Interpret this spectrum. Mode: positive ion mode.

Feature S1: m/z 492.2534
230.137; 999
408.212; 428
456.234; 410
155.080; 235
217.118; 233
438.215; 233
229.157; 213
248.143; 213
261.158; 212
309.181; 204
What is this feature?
Precursor loses 2 H2O to 456.234. No confident formula. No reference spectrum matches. Retention time: 1.0 min.

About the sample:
Listed for the study as a whole: Homo sapiens, Rattus norvegicus
Mass spectrometer: maXis
Preparation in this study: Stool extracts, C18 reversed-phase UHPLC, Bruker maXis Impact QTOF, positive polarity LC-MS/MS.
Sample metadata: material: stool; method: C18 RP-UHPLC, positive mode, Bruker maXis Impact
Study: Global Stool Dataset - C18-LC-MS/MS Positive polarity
